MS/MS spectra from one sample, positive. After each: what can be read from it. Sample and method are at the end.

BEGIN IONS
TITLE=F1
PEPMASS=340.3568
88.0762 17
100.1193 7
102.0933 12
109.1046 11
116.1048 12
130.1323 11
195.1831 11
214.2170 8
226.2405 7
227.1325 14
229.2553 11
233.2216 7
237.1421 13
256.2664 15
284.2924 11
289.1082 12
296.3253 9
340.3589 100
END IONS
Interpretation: Ion formula probably C22H46NO+. This spectrum alone may not be enough to confirm it. Retention 644 s.

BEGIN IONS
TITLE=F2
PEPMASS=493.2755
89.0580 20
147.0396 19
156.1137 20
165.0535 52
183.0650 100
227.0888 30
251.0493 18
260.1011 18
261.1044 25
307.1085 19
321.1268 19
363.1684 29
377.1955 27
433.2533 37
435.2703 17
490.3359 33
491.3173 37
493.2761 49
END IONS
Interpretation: Losses from the precursor: C2H4O2 to 433.2533. Retention 513 s.

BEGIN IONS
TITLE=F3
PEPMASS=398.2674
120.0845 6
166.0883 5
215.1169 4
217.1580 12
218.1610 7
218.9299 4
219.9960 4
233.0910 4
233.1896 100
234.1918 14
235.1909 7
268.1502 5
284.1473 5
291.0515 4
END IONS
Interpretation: Ion formula probably C25H36NO3+. Retention 329 s.
Peak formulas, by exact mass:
- 217.1580 C15H21O+
- 233.1896 C16H25O+

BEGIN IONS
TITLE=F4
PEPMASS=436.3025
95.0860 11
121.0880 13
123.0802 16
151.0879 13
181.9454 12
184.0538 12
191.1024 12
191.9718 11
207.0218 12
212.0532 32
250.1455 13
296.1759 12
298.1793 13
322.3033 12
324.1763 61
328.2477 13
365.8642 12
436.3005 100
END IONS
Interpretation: Small ions: 95.0860 C7H11+. Retention 519 s.

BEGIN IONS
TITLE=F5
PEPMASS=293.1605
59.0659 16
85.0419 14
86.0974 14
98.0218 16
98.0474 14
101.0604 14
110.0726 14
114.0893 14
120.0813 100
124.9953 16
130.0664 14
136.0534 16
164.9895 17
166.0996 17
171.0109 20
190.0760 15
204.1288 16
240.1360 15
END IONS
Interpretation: Small ions: 120.0813 C8H10N+, 101.0604 C5H9O2+, 86.0974 C5H12N+. Retention 140 s.

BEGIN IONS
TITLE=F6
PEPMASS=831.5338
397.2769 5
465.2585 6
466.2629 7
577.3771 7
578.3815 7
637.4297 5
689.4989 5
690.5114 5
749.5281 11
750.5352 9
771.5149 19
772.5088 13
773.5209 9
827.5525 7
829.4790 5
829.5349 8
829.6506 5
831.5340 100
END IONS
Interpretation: Losses from the precursor: C2H4O2 to 771.5149, C2H8NO4P to 690.5114. Retention 582 s.

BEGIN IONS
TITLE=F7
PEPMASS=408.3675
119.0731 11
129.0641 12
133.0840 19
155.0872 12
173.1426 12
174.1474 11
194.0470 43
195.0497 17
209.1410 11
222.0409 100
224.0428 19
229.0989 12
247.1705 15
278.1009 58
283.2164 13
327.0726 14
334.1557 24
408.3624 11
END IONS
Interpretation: Ion formula probably C22H50NO5+. This spectrum alone may not be enough to confirm it. Some main peaks are unassigned, so the spectrum may be mixed. Retention 517 s.

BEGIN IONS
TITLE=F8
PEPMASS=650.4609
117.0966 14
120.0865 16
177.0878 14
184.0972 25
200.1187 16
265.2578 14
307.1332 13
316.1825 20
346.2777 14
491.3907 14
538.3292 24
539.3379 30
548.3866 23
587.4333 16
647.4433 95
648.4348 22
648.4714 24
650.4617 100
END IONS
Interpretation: No confident match or formula. Retention 641 s.

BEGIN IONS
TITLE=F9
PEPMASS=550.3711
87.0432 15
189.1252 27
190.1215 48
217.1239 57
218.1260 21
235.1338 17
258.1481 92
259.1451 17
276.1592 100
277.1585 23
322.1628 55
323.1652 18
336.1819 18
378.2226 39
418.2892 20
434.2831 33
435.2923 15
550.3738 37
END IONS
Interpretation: Small ions: 87.0432 C4H7O2+. Retention 532 s.

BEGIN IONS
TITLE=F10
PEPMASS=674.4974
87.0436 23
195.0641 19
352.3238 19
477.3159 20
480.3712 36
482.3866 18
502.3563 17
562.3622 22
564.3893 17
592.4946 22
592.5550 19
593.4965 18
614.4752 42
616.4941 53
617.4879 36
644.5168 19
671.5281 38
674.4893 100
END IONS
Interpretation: Losses from the precursor: C2H4O2 to 614.4752. Small ions: 87.0436 C4H7O2+. Retention 678 s.

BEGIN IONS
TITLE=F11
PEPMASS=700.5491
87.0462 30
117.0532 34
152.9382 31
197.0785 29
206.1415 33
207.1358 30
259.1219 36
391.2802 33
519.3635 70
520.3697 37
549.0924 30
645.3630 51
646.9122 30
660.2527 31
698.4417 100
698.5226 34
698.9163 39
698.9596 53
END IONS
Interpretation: Small ions: 117.0532 C5H9O3+. Retention 758 s.

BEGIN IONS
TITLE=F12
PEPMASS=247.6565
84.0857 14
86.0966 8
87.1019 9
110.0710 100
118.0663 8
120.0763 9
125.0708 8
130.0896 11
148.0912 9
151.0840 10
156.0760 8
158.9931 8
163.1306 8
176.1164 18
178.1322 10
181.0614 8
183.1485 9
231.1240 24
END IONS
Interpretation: No confident match or formula. Retention 37 s.

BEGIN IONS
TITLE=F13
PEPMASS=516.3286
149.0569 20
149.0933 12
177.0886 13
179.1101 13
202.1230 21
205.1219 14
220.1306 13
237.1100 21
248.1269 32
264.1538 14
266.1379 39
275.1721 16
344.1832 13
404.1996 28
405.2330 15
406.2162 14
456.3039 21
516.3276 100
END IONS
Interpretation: Losses from the precursor: C2H4O2 to 456.3039. Formula candidates: C25H46N3O8+ 0.11. Retention 540 s.

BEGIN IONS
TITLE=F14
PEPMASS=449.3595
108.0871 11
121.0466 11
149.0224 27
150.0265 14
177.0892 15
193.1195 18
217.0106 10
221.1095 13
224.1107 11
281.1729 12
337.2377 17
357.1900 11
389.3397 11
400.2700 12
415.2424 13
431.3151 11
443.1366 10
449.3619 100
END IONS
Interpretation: Ion formula probably C26H50NaO4+. This spectrum alone may not be enough to confirm it. Retention 650 s.

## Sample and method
Species: Achromobacter xylosoxidans
MS platform: maXis
Study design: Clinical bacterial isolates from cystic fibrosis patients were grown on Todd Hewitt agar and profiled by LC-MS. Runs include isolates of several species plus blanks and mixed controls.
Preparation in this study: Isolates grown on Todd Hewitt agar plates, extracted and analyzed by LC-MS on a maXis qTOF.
Medium: Todd Hewitt agar
Material: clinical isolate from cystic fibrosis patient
Dataset: CF Strains Todd Hewitt Agar
